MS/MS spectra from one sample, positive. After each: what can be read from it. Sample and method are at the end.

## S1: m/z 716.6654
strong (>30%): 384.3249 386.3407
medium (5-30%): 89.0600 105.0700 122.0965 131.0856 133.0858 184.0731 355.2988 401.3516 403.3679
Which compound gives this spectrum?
Low-mass fragments fit 133.0858 C6H13O3+, 131.0856 C10H11+, 122.0965 C8H12N+, 105.0700 C8H9+, 89.0600 C4H9O2+. tR 10.8 min. CE 30.

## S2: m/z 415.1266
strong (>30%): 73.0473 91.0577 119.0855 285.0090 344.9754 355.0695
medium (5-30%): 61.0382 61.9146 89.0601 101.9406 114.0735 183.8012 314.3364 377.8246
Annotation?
Reads as siloxane background ion. tR 10.9 min. CE 30.

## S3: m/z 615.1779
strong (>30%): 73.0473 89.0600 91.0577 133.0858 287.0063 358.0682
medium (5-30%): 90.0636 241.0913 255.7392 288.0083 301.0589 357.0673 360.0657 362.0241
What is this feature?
Low-mass fragments fit 133.0858 C6H13O3+, 89.0600 C4H9O2+. tR 10.9 min. CE 30.

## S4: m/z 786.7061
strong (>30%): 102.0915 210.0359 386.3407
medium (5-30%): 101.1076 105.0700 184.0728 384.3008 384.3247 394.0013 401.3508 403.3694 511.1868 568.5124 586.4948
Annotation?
Low-mass fragments fit 105.0700 C8H9+, 102.0915 C5H12NO+, 101.1076 C5H13N2+. tR 10.9 min. CE 30.

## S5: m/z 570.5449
strong (>30%): 89.0600 133.0858
medium (5-30%): 57.0705 [C4H9+] 67.0547 [C5H7+] 69.0704 [C5H9+] 71.0860 [C5H11+] 81.0703 [C6H9+] 83.0859 [C6H11+] 85.1016 [C6H13+] 95.0858 [C7H11+] 109.1014 [C8H13+] 121.1012 [C9H13+] 135.1168 [C10H15+] 177.1121
Best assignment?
Tentative composition C35H72NO4+. This spectrum alone may not be enough to confirm it. The spectrum may be mixed. tR 10.8 min. CE 30.

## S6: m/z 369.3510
strong (>30%): 81.0702 [C6H9+] 95.0857 [C7H11+] 109.1011 [C8H13+] 128.1432 135.1165 [C10H15+] 147.1166 [C11H15+] 149.1320 [C11H17+] 161.1320 [C12H17+] 215.1784 369.3513 [C27H45+ precursor]
medium (5-30%): 71.0859 [C5H11+] 83.0859 [C6H11+] 217.1949 [C16H25+] 278.8174
What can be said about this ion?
Tentatively 5-beta-cholestan-3-beta,6-beta-diol, CC(C)CCCC(C)C1CCC2C3CC(O)C4CC(O)CCC4(C)C3CCC12C or a related isomer (C27H48O2, [M+H-2H2O]+). Class: Steroids and steroid derivatives. tR 10.8 min. CE 30.
Ranked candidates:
  0.14 Cholestan-3-One, CC(C)CCCC(C)C1CCC2C3CCC4CC(=O)CCC4(C)C3CCC12C as [M+H-H2O]+
  0.05 5-beta-cholestan-3-beta,6-beta-diol, CC(C)CCCC(C)C1CCC2C3CC(O)C4CC(O)CCC4(C)C3CCC12C as [M+H-2H2O]+
  0.05 CC(C)CCCC(C)C1CCC2C3CCC4CC(O)CC(O)C4(C)C3CCC12C as [M+H-2H2O]+
  0.03 5alpha-Hydroxycholesterol, CC(C)CCCC(C)C1CCC2C3CCC4(O)CC(O)CCC4(C)C3CCC12C as [M+H-2H2O]+
  0.03 5beta-cholestane-3alpha,7alpha-diol, CC(C)CCCC(C)C1CCC2C3C(O)CC4CC(O)CCC4(C)C3CCC12C as [M+H-2H2O]+
  0.70 other

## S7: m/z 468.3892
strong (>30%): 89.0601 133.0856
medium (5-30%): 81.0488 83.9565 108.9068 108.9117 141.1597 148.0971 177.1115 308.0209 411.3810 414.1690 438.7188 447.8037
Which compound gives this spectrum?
Tentative composition C24H54NO7+. This spectrum alone may not be enough to confirm it. tR 10.7 min. CE 30.
Ranked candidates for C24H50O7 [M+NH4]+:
  0.11 CCCCCCCCCCOCC(C)OCC(C)OCCOCCOCCOCCO (in silico)
  0.89 other

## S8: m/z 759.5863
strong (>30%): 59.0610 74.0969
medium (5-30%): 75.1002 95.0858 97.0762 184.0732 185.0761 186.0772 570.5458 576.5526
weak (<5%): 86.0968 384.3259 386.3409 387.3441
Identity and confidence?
Low-mass fragments fit 97.0762 C5H9N2+, 95.0858 C7H11+, 74.0969 C4H12N+. The spectrum may be mixed. tR 10.8 min. CE 30.

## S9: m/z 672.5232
strong (>30%): 89.0600 [C4H9O2+] 133.0857 [C6H13O3+]
medium (5-30%): 58.0585 82.9641 90.9418 153.0176 [C7H5O4+] 177.1121 [C8H17O4+] 275.0858 361.1985 436.2403
Annotation?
Ion C34H74NO11+, likely [M+NH4]+ of C34H70O11; structure open. Class: Organooxygen compounds. tR 10.8 min. CE 30.
Ranked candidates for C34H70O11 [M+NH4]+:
  0.28 CCCCCCCCCCCCCCOCCOCCOCCOCCOCCOCCOCCOCCOCCOCCO
  0.05 CCCCCCCCCCCCC(C)OCCOCCOCCOCCOCCOCCOCCOCCOCCOCCO (in silico)
  0.67 other

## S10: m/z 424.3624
strong (>30%): 89.0601 133.0858
medium (5-30%): 70.9632 77.0033 113.1501 161.9493 167.1396 177.1114 239.1485 [C10H23O6+] 348.0717
Which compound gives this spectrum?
Likely Laureth-5, CCCCCCCCCCCCOCCOCCOCCOCCOCCO or a close isomer (C22H46O6, [M+NH4]+). Class: Organooxygen compounds. tR 10.7 min. CE 30.
Ranked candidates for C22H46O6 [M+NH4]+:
  0.33 Laureth-5, CCCCCCCCCCCCOCCOCCOCCOCCOCCO
  0.06 CCCCCCCCCCC(C)OCCOCCOCCOCCOCCO
  0.61 other

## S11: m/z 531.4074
strong (>30%): 57.0705 [C4H9+] 105.0006 [C3H5O2S+]
medium (5-30%): 69.0452 69.0704 [C5H9+] 71.0860 [C5H11+] 73.0289 [C3H5O2+] 85.1016 [C6H13+] 97.1015 [C7H13+] 111.1170 [C8H15+] 161.9781 269.7809 450.0887 489.0983 512.0874
What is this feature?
Likely CCCCCCCCCCCCOC(=O)CCSCCC(=O)OCCCCCCC(O)CCCCC or a close isomer (C30H58O5S, [M+H]+). tR 10.8 min. CE 30.
Ranked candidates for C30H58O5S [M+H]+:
  0.30 Didodecyl 3,3'-sulphinylbispropionate, CCCCCCCCCCCCOC(=O)CC[S+]([O-])CCC(=O)OCCCCCCCCCCCC
  0.05 CCCCCCCCCCCCOC(=O)CCSCCC(=O)OCCCCCCC(O)CCCCC
  0.04 CCCCCCCCCCCCOC(=O)CCSCC(O)C(=O)OCCCCCCCCCCCC
  0.03 CC(C)CCCCCCCCCOC(=O)CC[S+]([O-])CCC(=O)OCCCCCCCCCC(C)C (in silico)
  0.03 CCCCCCCCCCCCOC(=O)CCSCCC(=O)OCCCCCCCCCCCCO (in silico)
  0.55 other

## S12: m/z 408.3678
strong (>30%): 81.0189 [CH5O4+] 89.0601 133.0858 195.1225 [C8H19O5+] 212.0426 212.0554
medium (5-30%): 74.0760 107.8649 127.0583 167.9966 172.1543 250.1776
Which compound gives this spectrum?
Tentative composition C22H50NO5+. This spectrum alone may not be enough to confirm it. tR 10.7 min. CE 30.
Ranked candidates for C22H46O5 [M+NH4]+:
  0.19 2-[2-[2-(2-tetradecoxyethoxy)ethoxy]ethoxy]ethanol, CCCCCCCCCCCCCCOCCOCCOCCOCCO
  0.81 other

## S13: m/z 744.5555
strong (>30%): 184.0730 [C5H15NO4P+]
medium (5-30%): 59.0610 60.0562 60.0814 [C3H10N+] 86.0968 [C5H12N+] 384.3250 386.3407
weak (<5%): 105.0700 [C8H9+]
What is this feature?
Tentative composition C41H79NO8P+. This scan alone may not settle the call. tR 10.9 min. CE 30.

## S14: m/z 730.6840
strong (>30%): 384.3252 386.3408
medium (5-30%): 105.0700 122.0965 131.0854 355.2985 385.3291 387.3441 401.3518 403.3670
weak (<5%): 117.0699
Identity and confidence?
Low-mass fragments fit 131.0854 C10H11+, 122.0965 C8H12N+, 105.0700 C8H9+. tR 10.8 min. CE 30.

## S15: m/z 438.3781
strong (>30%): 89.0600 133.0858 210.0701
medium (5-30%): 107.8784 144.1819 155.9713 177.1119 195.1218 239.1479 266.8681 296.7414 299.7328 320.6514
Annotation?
Ion C23H52NO6+, likely [M+NH4]+ of C23H48O6; structure open. tR 10.8 min. CE 30.
Ranked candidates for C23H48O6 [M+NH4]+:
  0.15 2-[2-[2-[2-(2-tridecoxyethoxy)ethoxy]ethoxy]ethoxy]ethanol, CCCCCCCCCCCCCOCCOCCOCCOCCOCCO
  0.85 other

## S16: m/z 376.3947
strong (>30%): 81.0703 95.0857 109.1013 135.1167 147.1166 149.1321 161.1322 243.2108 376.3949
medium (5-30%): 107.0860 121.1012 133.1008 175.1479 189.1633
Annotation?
Low-mass fragments fit 161.1322 C12H17+, 147.1166 C11H15+, 135.1167 C10H15+, 133.1008 C10H13+, 121.1012 C9H13+, 109.1013 C8H13+, 107.0860 C8H11+, 95.0857 C7H11+, 81.0703 C6H9+. tR 10.7 min. CE 30.

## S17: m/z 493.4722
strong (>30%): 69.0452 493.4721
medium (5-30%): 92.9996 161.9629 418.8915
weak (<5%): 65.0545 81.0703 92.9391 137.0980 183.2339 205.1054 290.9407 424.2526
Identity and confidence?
Low-mass fragments fit 81.0703 C6H9+, 69.0452 C3H5N2+. Candidate ion formulas, none certain: C31H61N2O2+ (32% of fragment height). tR 10.8 min. CE 30.

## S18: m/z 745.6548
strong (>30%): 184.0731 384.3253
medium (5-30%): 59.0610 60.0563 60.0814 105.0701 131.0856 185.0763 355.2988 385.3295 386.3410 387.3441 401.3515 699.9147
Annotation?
Low-mass fragments fit 131.0856 C10H11+, 105.0701 C8H9+. tR 10.9 min. CE 30.

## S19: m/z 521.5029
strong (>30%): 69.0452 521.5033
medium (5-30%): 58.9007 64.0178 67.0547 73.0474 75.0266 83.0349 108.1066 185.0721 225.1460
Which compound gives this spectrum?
Low-mass fragments fit 69.0452 C3H5N2+, 67.0547 C5H7+, 64.0178 C4H2N+. Candidate ion formulas, none certain: C33H65N2O2+ (41% of fragment height). tR 10.8 min. CE 30.

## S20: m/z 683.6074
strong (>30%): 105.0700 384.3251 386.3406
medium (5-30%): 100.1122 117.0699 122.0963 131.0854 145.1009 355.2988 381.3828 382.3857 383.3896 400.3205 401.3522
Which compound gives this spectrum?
Low-mass fragments fit 145.1009 C11H13+, 131.0854 C10H11+, 122.0963 C8H12N+, 117.0699 C9H9+, 105.0700 C8H9+, 100.1122 C6H14N+. tR 10.8 min. CE 30.

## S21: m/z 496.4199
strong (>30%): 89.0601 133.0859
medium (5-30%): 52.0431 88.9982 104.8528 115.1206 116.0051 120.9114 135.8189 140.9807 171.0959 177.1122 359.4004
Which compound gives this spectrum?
Ion C26H58NO7+, likely [M+NH4]+ of C26H54O7; structure open. This scan alone may not settle the call. tR 10.8 min. CE 30.
Ranked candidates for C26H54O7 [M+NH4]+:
  0.28 3,6,9,12,15,18-Hexaoxadotriacontan-1-ol, CCCCCCCCCCCCCCOCCOCCOCCOCCOCCOCCO
  0.05 CCCCCCCCCCCCC(C)OCCOCCOCCOCCOCCOCCO (in silico)
  0.67 other

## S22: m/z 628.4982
strong (>30%): 89.0600 [C4H9O2+] 133.0857 [C6H13O3+] 210.0219
medium (5-30%): 61.9862 125.1544 147.9014 177.1118 [C8H17O4+] 195.0449 210.0352 223.0617 301.9500 364.4079 441.4240 600.6285
Best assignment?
Ion C32H70NO10+, likely [M+NH4]+ of C32H66O10; structure open. tR 10.9 min. CE 30.
Ranked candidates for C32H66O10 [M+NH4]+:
  0.38 CCCCCCCCCCCCCCOCCOCCOCCOCCOCCOCCOCCOCCOCCO
  0.06 CCCCCCCCOCCOCCOCCOCCOCCOCCOCCOCCOCCOCCCCCC
  0.05 CCCCCCCOCCOCCOCCOCCOCCOCCOCCOCCOCCOCCCCCCC
  0.51 other

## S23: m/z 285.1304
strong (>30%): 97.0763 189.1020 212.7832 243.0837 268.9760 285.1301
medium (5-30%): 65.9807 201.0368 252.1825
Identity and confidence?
Losses from the precursor: C3H6 to 243.0837. tR 10.7 min. CE 30.

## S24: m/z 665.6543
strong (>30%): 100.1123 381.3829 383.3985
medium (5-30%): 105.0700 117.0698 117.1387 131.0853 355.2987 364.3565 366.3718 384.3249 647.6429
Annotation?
Ion C42H85N2O3+, likely [M+H]+ of C42H84N2O3; structure open. tR 10.9 min. CE 30.

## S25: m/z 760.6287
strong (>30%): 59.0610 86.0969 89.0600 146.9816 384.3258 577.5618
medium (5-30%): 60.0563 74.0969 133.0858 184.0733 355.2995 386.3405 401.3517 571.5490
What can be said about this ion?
Low-mass fragments fit 133.0858 C6H13O3+, 89.0600 C4H9O2+, 86.0969 C5H12N+, 74.0969 C4H12N+. The spectrum may be mixed. tR 10.8 min. CE 30.

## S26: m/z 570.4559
strong (>30%): 57.0705 [C4H9+] 89.0600 [C4H9O2+] 95.0858 [C7H11+] 133.0857 [C6H13O3+]
medium (5-30%): 67.0548 [C5H7+] 69.0704 [C5H9+] 71.0860 [C5H11+] 81.0703 [C6H9+] 83.0861 [C6H11+] 85.1015 [C6H13+] 97.1015 [C7H13+] 109.1013 [C8H13+] 121.1014 [C9H13+] 177.1120 [C8H17O4+]
What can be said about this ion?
Ion C29H64NO9+, likely [M+NH4]+ of C29H60O9; structure open. This scan alone may not settle the call. tR 10.8 min. CE 30.
Ranked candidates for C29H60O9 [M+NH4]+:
  0.48 CCCCCCCCCCCCCOCCOCCOCCOCCOCCOCCOCCOCCO
  0.04 CC(C)CCCCCCCCCCOCCOCCOCCOCCOCCOCCOCCOCCO
  0.04 CCCCCCCCCCCC(C)OCCOCCOCCOCCOCCOCCOCCOCCO
  0.44 other

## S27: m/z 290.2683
strong (>30%): 290.2681 [C16H36NO3+ precursor]
medium (5-30%): 56.0502 [C3H6N+] 122.0814 [C4H12NO3+] 161.9691 242.2477 [C15H32NO+ loss of CH4O2] 267.0002
What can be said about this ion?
Tentative composition C16H36NO3+. tR 10.8 min. CE 30.

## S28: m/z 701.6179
strong (>30%): 384.3250
medium (5-30%): 105.0700 [C8H9+] 117.0699 [C9H9+] 131.0854 [C10H11+] 355.2985 367.2988 [C26H39O+] 401.3515
weak (<5%): 122.0964 [C8H12N+] 145.1010 [C11H13+]
What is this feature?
Tentative composition C44H81N2O4+. Class: Fatty Acyls. tR 10.8 min. CE 30.
Ranked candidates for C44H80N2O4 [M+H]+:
  0.51 CCCCCCC(O)CCCCCCCCCCC(=O)NCc1cccc(CNC(=O)CCCCCCCCCCC(O)CCCCCC)c1
  0.49 other

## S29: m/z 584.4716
strong (>30%): 89.0601 [C4H9O2+] 133.0858 [C6H13O3+]
medium (5-30%): 84.0632 87.0445 [C4H7O2+] 90.0005 177.1118 [C8H17O4+] 189.9063 218.9333 259.2841 350.3778 403.0169 474.5161 554.0128
What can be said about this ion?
Tentatively CCCCCCCCCCCCCCOCCOCCOCCOCCOCCOCCOCCOCCO or a related isomer (C30H62O9, [M+NH4]+). Class: Organooxygen compounds. tR 10.9 min. CE 30.
Ranked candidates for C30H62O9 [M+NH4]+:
  0.44 CCCCCCCCCCCCCCOCCOCCOCCOCCOCCOCCOCCOCCO
  0.56 other

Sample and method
Acquired on: Thermo Q Exactive HF-X Orbitrap
Run type: pooled QC
Method: reversed phase C30, polarity switching
This injection: sec fraction: QC Pool; material: Blood (plasma); sample source: Plasma VLDL Fraction; chromatography: Reversed phase; Thermo Accucore C30 (150 x 2.1 mm, 2.6 µm)
Project: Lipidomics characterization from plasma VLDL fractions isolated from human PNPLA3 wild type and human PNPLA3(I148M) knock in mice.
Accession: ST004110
